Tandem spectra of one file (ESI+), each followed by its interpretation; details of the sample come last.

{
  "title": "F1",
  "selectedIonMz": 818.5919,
  "ms2": {"184.073": [23, "C5H15NO4P+"],"756.556": 100,"774.564": [64, "C42H81NO9P+ loss of C2H4O"],"818.585": [29, "C44H85NO10P+ (precursor)"]}
}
Tentatively the lipid PC 36:2;O2 (C44H84NO10P, [M+H]+). Observed at 262 s.

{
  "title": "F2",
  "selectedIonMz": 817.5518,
  "ms2": {"184.073": 9,"413.267": 4,"541.481": 5,"542.484": 17,"632.341": 3,"665.467": 2,"666.482": 27,"678.510": [69, "C43H68NO5+"],"688.405": 6,"725.552": 100,"817.556": [14, "C48H73N4O7+ (precursor)"]}
}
Ion formula probably C48H73N4O7+. A better scan would help confirm this. Observed at 309 s.

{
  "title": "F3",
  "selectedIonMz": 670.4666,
  "ms2": {"119.085": [52, "C9H11+"],"340.355": [10, "C22H46NO+"],"381.300": 3,"453.323": 3,"453.342": 2,"505.325": 4,"505.396": 3,"518.364": 2,"519.379": 2,"533.377": 2,"653.439": [100, "C40H61O7+ loss of NH3"],"653.547": 3,"670.469": [38, "C40H64NO7+ (precursor)"]}
}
Ion C40H64NO7+, likely [M+NH4]+ of C40H60O7; structure open. Observed at 324 s.
Candidates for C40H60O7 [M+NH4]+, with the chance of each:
CCCCCCCCCCCCCCCCCC(=O)OCC(O)C1OC(c2ccc(C)cc2)OC2COC(c3ccc(C)cc3)OC21: 0.30
CCCCCCCCCCCCCCCCCC(=O)OCC(O)C1OC(c2ccc(C)c(C)c2)OC2COC(c3ccccc3)OC21 (in silico): 0.03
CCCCCCCCCCCCCCCC(=O)OCC(O)C1OC(c2ccc(CC)cc2)OC2COC(c3ccc(CC)cc3)OC21 (in silico): 0.03
something else: 0.64

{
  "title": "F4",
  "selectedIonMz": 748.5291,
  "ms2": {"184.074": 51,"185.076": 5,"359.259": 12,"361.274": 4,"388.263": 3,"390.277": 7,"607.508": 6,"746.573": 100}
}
Ion formula probably C43H75NO7P+. Observed at 379 s.

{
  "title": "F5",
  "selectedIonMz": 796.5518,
  "ms2": {"184.072": [7, "C5H15NO4P+"],"613.480": 13,"647.510": 20,"737.471": [17, "C41H70O9P+ loss of C3H9N"],"738.502": [6, "C41H73NO8P+ loss of C3H6O"],"766.417": 34,"766.542": [6, "C43H77NO8P+ loss of CH2O"],"778.537": [19, "C44H77NO8P+ loss of H2O"],"796.547": [100, "C44H79NO9P+ (precursor)"]}
}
Ion formula probably C44H79NO9P+. Observed at 257 s.

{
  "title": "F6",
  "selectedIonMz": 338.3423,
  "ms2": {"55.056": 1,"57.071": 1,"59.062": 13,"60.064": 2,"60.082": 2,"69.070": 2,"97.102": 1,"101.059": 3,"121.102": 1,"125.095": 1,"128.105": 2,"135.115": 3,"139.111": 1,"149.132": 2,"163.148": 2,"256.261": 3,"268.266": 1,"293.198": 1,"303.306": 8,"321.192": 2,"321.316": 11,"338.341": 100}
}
The ion is C22H44NO+. Observed at 252 s.

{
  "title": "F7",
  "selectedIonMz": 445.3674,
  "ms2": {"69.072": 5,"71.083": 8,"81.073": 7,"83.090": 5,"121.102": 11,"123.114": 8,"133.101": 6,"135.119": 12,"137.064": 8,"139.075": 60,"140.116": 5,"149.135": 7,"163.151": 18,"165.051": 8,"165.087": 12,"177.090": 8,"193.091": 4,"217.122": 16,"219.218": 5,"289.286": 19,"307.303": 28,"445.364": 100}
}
The ion is C29H49O3+. A better scan would help confirm this. Observed at 404 s.

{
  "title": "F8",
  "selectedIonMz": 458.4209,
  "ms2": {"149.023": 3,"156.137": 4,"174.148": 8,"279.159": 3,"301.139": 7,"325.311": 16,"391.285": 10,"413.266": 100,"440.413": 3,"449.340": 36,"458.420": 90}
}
The ion is C27H56NO4+. A better scan would help confirm this. Some main peaks are unassigned, so the spectrum may be mixed. Observed at 295 s.

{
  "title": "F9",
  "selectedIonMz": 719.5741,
  "ms2": {"124.998": 4,"184.072": [100, "C5H15NO4P+"],"683.549": 3,"701.561": [35, "C39H78N2O6P+ loss of H2O"],"719.570": [14, "C39H80N2O7P+ (precursor)"]}
}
Ion C39H80N2O7P+, likely [M+H]+ of C39H79N2O7P; structure open. Observed at 311 s.

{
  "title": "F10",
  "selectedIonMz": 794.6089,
  "ms2": {"184.073": [30, "C5H15NO4P+"],"387.291": 3,"627.535": 4,"653.550": 100,"776.605": 39}
}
Ion C46H85NO7P+, likely [M+H]+ of C46H84NO7P; structure open. Observed at 416 s.

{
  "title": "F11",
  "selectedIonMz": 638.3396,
  "ms2": {"215.143": [7, "C15H19O+"],"223.051": [9, "C11H12O3P+"],"241.195": 3,"243.174": 4,"271.205": [14, "C19H27O+"],"279.114": [13, "C15H20O3P+"],"297.125": 3,"335.176": 21,"397.060": [6, "C17H19O7P2+"],"433.154": [5, "C19H31O7P2+"],"453.122": [19, "C21H27O7P2+"],"509.184": [57, "C25H35O7P2+"],"565.246": [65, "C29H43O7P2+ loss of C4H11N"],"619.335": 6,"621.309": [100, "C33H51O7P2+ loss of NH3"],"622.364": 9,"622.747": 9,"622.956": 4,"623.129": 20,"623.319": 6,"623.528": 6,"638.336": [11, "C33H54NO7P2+ (precursor)"]}
}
Ion formula probably C33H54NO7P2+. Observed at 284 s.
Candidates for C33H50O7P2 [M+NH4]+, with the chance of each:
CC(C)(C)c1ccc(OP2OCC3(CO2)COP(=O)(Oc2ccc(C(C)(C)C)cc2C(C)(C)C)OC3)c(C(C)(C)C)c1: 0.39
something else: 0.61

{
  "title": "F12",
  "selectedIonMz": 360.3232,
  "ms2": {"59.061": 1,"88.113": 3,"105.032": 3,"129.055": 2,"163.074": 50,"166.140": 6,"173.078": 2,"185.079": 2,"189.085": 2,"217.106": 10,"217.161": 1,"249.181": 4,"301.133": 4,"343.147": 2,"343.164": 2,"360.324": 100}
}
Ion formula probably C22H43NNaO+. A better scan would help confirm this. Observed at 271 s.

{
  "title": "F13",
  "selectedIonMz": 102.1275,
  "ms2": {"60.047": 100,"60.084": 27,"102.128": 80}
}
Ion formula probably C6H16N+. Some main peaks are unassigned, so the spectrum may be mixed. Observed at 293 s.

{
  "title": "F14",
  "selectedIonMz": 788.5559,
  "ms2": {"125.000": 2,"184.074": 87,"185.076": 2,"186.078": 2,"480.347": 4,"502.335": 6,"601.522": 54,"605.494": 4,"729.482": [19, "C41H71NaO7P+ loss of C3H9N"],"742.579": 100}
}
The ion is C44H80NNaO7P+. This ion alone may not settle the call. Observed at 387 s.

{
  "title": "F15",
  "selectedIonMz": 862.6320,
  "ms2": {"184.073": [21, "C5H15NO4P+"],"762.600": 2,"836.618": [100, "C48H87NO8P+ loss of C2H2"],"862.633": [65, "C50H89NO8P+ (precursor)"]}
}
Tentatively the lipid PC 42:6 (C50H88NO8P, [M+H]+). Observed at 424 s.

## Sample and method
Sample metadata: run type: pooled QC; method: QTOF positive mode
Study: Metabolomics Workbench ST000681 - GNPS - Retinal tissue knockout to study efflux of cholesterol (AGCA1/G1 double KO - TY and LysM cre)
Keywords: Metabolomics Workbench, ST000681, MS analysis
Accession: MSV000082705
